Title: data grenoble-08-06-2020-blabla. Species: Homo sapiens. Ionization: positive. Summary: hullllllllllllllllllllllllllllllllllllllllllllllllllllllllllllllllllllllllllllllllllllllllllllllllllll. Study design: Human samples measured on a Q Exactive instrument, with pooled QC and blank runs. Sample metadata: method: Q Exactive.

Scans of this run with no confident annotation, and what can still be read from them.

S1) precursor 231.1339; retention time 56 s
128.0366:100 187.1094:95[C8H15N2O3+] 127.0326:94 116.0709:70[C5H10NO2+] 60.0816:56[C3H10N+] 70.0658:32[C4H8N+] 61.0849:20 186.1062:12 118.0864:11[C5H12NO2+] 69.0580:11 68.0502:8[C4H6N+] 70.0613:8 101.0256:8 171.0765:7[C7H11N2O3+] 100.0219:7 203.1029:6[C8H15N2O4+] 102.0554:5[C4H8NO2+] 86.0063:4 129.0284:4
Result: The ion is C10H19N2O4+. This scan alone may not settle the call. Estimated probability 0.97.

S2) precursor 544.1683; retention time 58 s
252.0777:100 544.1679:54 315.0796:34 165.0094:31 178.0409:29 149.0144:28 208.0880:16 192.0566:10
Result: Unknown.

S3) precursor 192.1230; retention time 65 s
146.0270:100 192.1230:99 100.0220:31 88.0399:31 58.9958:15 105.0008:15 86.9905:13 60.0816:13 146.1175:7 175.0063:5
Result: Best ion formula, uncertain: C8H18NO4+. Another ion of the same compound would help confirm this. Some main peaks are unassigned, so the spectrum may be mixed.
